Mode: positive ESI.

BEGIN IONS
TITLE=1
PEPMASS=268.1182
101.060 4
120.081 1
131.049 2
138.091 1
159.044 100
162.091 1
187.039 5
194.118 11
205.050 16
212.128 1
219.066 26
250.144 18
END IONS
Ion C13H18NO5+, likely [M+NH4]+ of C13H14O5; structure open. (p = 0.86). Observed at 7.3 min.
Peaks: m/z 159.044 C10H7O2+; m/z 187.039 C11H7O3+ (loss of C2H11NO2); m/z 194.118 C11H16NO2+ (loss of C2H2O3); m/z 205.050 C11H9O4+ (loss of C2H9NO); m/z 219.066 C12H11O4+ (loss of CH7NO)

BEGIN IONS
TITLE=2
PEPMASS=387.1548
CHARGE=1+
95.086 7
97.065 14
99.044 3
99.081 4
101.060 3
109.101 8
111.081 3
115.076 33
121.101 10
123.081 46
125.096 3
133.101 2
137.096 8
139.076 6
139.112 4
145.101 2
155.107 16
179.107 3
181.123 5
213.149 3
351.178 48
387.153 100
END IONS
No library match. Formula: undetermined. Precursor loses HCl to 351.178. Small ions: 155.107 C9H15O2+, 139.112 C9H15O+, 139.076 C8H11O2+, 125.096 C8H13O+, 115.076 C6H11O2+, 111.081 C7H11O+, 109.101 C8H13+, 101.060 C5H9O2+, 99.081 C6H11O+, 99.044 C5H7O2+, 97.065 C6H9O+, 95.086 C7H11+. Observed at 7.6 min.

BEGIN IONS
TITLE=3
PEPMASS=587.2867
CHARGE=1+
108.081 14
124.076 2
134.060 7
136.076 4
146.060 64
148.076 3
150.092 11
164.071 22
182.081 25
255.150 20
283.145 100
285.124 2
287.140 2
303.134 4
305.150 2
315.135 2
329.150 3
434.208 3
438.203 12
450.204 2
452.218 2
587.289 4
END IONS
Ion C33H39N4O6+, likely [M+H]+ of C33H38N4O6; structure open. Class: Tetrapyrroles and derivatives. (p = 0.87). Observed at 7.4 min.
Candidates for C33H38N4O6 [M+H]+, with the chance of each: C=CC1=C(C)C(Cc2[nH]c(C3CC(=O)c4c3[nH]c(Cc3[nH]c(C=O)c(C)c3CCO)c4C)c(CCC(=O)O)c2C)NC1=O, p=0.12; something else, p=0.88
Peaks: m/z 108.081 C7H10N+; m/z 134.060 C8H8NO+; m/z 146.060 C9H8NO+; m/z 150.092 C9H12NO+; m/z 164.071 C9H10NO2+; m/z 182.081 C9H12NO3+; m/z 255.150 C16H19N2O+; m/z 283.145 C17H19N2O2+; m/z 438.203 C24H28N3O5+; m/z 587.289 C33H39N4O6+ (precursor)

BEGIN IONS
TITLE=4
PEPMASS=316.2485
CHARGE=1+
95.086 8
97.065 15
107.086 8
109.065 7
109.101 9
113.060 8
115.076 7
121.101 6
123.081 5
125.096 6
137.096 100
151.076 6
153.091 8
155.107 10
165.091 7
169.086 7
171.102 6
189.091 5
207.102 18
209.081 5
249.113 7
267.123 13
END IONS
Ion C17H34NO4+, likely [M+NH4]+ of C17H30O4; structure open. (p = 0.84). Observed at 7.6 min.
Peaks: m/z 95.086 C7H11+; m/z 97.065 C6H9O+; m/z 107.086 C8H11+; m/z 109.065 C7H9O+; m/z 109.101 C8H13+; m/z 113.060 C6H9O2+; m/z 115.076 C6H11O2+; m/z 125.096 C8H13O+; m/z 151.076 C9H11O2+; m/z 153.091 C9H13O2+; m/z 155.107 C9H15O2+; m/z 165.091 C10H13O2+; m/z 169.086 C9H13O3+; m/z 171.102 C9H15O3+

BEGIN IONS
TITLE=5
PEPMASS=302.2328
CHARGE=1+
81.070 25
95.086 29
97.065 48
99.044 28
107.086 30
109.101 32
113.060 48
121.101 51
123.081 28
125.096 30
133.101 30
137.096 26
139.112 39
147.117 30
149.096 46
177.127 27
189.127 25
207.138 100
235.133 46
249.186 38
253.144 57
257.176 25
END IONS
Tentative composition C16H32NO4+. (p = 0.75). Observed at 7.8 min.
Peaks: m/z 81.070 C6H9+; m/z 95.086 C7H11+; m/z 97.065 C6H9O+; m/z 99.044 C5H7O2+; m/z 107.086 C8H11+; m/z 109.101 C8H13+; m/z 113.060 C6H9O2+; m/z 125.096 C8H13O+; m/z 139.112 C9H15O+; m/z 147.117 C11H15+; m/z 149.096 C10H13O+; m/z 189.127 C13H17O+; m/z 207.138 C13H19O2+ (loss of C3H13NO2); m/z 249.186 C16H25O2+ (loss of 2 H2O + NH3); m/z 257.176 C14H25O4+ (loss of C2H7N)

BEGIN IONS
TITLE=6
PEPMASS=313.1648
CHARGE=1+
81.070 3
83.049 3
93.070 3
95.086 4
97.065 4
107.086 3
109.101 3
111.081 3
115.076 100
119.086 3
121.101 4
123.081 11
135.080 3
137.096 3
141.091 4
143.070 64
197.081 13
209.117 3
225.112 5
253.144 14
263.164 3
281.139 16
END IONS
Ion C16H25O6+, likely [M+H]+ of C16H24O6; structure open. (p = 0.86). Observed at 7.7 min.
Peaks: m/z 95.086 C7H11+; m/z 115.076 C6H11O2+; m/z 143.070 C7H11O3+; m/z 197.081 C10H13O4+; m/z 225.112 C12H17O4+ (loss of C4H8O2); m/z 253.144 C14H21O4+ (loss of C2H4O2); m/z 281.139 C15H21O5+ (loss of CH4O)

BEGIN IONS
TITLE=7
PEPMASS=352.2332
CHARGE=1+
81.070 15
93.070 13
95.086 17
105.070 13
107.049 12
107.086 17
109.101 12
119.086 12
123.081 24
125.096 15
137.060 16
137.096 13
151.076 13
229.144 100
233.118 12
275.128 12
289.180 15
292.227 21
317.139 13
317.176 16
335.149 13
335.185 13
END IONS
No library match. Ranked ion formulas (unconfirmed): C16H34NO7+, score 0.16. Small ions: 151.076 C9H11O2+, 125.096 C8H13O+, 119.086 C9H11+, 109.101 C8H13+, 107.086 C8H11+, 107.049 C7H7O+, 105.070 C8H9+, 95.086 C7H11+, 93.070 C7H9+, 81.070 C6H9+. Observed at 7.4 min.

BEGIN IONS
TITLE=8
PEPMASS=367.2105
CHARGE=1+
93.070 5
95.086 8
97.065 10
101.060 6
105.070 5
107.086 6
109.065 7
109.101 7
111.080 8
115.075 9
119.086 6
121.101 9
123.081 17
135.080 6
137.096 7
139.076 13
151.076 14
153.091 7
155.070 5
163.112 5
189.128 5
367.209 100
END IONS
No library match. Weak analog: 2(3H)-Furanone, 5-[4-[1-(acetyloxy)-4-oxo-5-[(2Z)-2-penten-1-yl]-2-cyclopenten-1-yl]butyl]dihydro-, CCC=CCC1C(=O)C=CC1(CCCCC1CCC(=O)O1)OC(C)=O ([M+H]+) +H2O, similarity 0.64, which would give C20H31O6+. Formula: undetermined. Small ions: 155.070 C8H11O3+, 153.091 C9H13O2+, 151.076 C9H11O2+, 139.076 C8H11O2+, 135.080 C9H11O+, 119.086 C9H11+, 115.075 C6H11O2+, 111.080 C7H11O+, 109.101 C8H13+, 109.065 C7H9O+, 107.086 C8H11+, 105.070 C8H9+, 101.060 C5H9O2+, 97.065 C6H9O+, 95.086 C7H11+, 93.070 C7H9+. Observed at 7.4 min.

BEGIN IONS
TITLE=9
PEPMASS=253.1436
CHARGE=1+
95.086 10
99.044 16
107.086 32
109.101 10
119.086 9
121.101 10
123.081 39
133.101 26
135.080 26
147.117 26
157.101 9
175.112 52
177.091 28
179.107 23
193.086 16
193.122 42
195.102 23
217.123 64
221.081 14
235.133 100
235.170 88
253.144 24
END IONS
Ion C14H21O4+, likely [M+H]+ of C14H20O4; structure open. (p = 0.82). Observed at 7.7 min.
Peaks: m/z 95.086 C7H11+; m/z 99.044 C5H7O2+; m/z 107.086 C8H11+; m/z 109.101 C8H13+; m/z 119.086 C9H11+; m/z 135.080 C9H11O+; m/z 147.117 C11H15+; m/z 157.101 C12H13+ (loss of C2H8O4); m/z 175.112 C12H15O+ (loss of C2H6O3); m/z 177.091 C11H13O2+ (loss of C3H8O2); m/z 179.107 C11H15O2+ (loss of C3H6O2); m/z 193.086 C11H13O3+ (loss of C3H8O); m/z 193.122 C12H17O2+ (loss of C2H4O2); m/z 195.102 C11H15O3+ (loss of C3H6O); m/z 217.123 C14H17O2+ (loss of 2 H2O); m/z 235.133 C14H19O3+ (loss of H2O); m/z 253.144 C14H21O4+ (precursor)

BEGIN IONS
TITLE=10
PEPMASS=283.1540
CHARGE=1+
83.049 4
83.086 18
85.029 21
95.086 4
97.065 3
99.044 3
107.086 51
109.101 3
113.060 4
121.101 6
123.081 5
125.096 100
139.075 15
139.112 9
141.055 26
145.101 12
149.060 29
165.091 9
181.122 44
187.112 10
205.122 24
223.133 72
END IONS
Ion C15H23O5+, likely [M+H]+ of C15H22O5; structure open. (p = 0.89). Observed at 7.8 min.
Peaks: m/z 83.086 C6H11+; m/z 85.029 C4H5O2+; m/z 107.086 C8H11+; m/z 125.096 C8H13O+; m/z 139.075 C8H11O2+; m/z 139.112 C9H15O+; m/z 141.055 C7H9O3+; m/z 145.101 C11H13+; m/z 149.060 C9H9O2+; m/z 165.091 C10H13O2+; m/z 181.122 C11H17O2+; m/z 187.112 C13H15O+ (loss of C2H8O4); m/z 205.122 C13H17O2+ (loss of C2H6O3); m/z 223.133 C13H19O3+ (loss of C2H4O2)

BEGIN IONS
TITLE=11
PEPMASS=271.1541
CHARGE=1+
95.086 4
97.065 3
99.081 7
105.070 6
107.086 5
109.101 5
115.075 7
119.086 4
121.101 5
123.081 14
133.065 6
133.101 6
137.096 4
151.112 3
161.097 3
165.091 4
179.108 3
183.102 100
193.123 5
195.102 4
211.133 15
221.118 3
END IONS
Ion C14H23O5+, likely [M+H]+ of C14H22O5; structure open. (p = 0.83). Observed at 7.3 min.
Peaks: m/z 95.086 C7H11+; m/z 99.081 C6H11O+; m/z 105.070 C8H9+; m/z 107.086 C8H11+; m/z 109.101 C8H13+; m/z 115.075 C6H11O2+; m/z 119.086 C9H11+; m/z 133.065 C9H9O+; m/z 165.091 C10H13O2+; m/z 183.102 C10H15O3+ (loss of C4H8O2); m/z 193.123 C12H17O2+ (loss of C2H6O3); m/z 195.102 C11H15O3+ (loss of C3H8O2); m/z 211.133 C12H19O3+ (loss of C2H4O2)

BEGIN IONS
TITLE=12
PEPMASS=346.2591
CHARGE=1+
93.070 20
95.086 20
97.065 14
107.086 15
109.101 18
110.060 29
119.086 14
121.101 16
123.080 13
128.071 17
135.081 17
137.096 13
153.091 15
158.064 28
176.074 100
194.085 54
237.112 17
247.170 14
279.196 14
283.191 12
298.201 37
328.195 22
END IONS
Composition C18H36NO5+; not identified further. This scan alone may not settle the call. (p = 0.98). Observed at 8.0 min.
Peaks: m/z 93.070 C7H9+; m/z 95.086 C7H11+; m/z 97.065 C6H9O+; m/z 107.086 C8H11+; m/z 109.101 C8H13+; m/z 119.086 C9H11+; m/z 135.081 C9H11O+; m/z 153.091 C9H13O2+; m/z 247.170 C16H23O2+ (loss of C2H13NO3); m/z 279.196 C17H27O3+ (loss of CH9NO2); m/z 283.191 C16H27O4+ (loss of C2H9NO); m/z 298.201 C16H28NO4+ (loss of C2H8O)

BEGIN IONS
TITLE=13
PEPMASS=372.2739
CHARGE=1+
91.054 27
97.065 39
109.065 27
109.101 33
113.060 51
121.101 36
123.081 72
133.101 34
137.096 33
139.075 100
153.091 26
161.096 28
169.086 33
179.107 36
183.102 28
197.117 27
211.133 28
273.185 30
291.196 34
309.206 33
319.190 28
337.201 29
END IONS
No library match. Ranked ion formulas (unconfirmed): C20H38NO5+, score 0.41. Small ions: 169.086 C9H13O3+, 153.091 C9H13O2+, 139.075 C8H11O2+, 113.060 C6H9O2+, 109.101 C8H13+, 109.065 C7H9O+, 97.065 C6H9O+, 91.054 C7H7+. Often a marker: 91.054 (benzyl or tropylium); isomers are possible. Observed at 7.9 min.

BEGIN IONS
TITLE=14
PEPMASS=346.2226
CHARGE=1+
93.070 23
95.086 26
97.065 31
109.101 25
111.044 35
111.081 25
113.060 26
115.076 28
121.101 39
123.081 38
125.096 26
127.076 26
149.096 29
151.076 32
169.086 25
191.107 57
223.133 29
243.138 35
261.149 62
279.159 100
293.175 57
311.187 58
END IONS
Tentative composition C17H32NO6+. (p = 0.81). Observed at 7.3 min.
Peaks: m/z 93.070 C7H9+; m/z 95.086 C7H11+; m/z 97.065 C6H9O+; m/z 109.101 C8H13+; m/z 111.044 C6H7O2+; m/z 111.081 C7H11O+; m/z 113.060 C6H9O2+; m/z 115.076 C6H11O2+; m/z 125.096 C8H13O+; m/z 127.076 C7H11O2+; m/z 149.096 C10H13O+; m/z 151.076 C9H11O2+; m/z 169.086 C9H13O3+; m/z 243.138 C16H19O2+; m/z 261.149 C16H21O3+ (loss of CH11NO3); m/z 279.159 C16H23O4+ (loss of CH9NO2); m/z 293.175 C17H25O4+ (loss of 2 H2O + NH3)

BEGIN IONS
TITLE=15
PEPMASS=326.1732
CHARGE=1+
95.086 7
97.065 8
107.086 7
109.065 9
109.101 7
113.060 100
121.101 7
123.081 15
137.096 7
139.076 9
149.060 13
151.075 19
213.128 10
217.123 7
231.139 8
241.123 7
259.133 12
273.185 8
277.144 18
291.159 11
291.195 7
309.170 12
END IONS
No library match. Formula: undetermined. Small ions: 151.075 C9H11O2+, 139.076 C8H11O2+, 113.060 C6H9O2+, 109.101 C8H13+, 109.065 C7H9O+, 107.086 C8H11+, 97.065 C6H9O+, 95.086 C7H11+. Observed at 8.0 min.

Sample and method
Source: Pseudo-nitzschia cuspidata
Acquired on: Q Exactive
Study design: Cultures of the diatom Pseudo-nitzschia cuspidata treated with jasmonic acid were analysed by LC-MS on a Q Exactive, alongside domoic acid and related standards, blanks and QC runs.
Sample metadata: treatment: jasmonic acid; method: Q Exactive
Project: 220420 PcuspJA EnvMetabOrbi
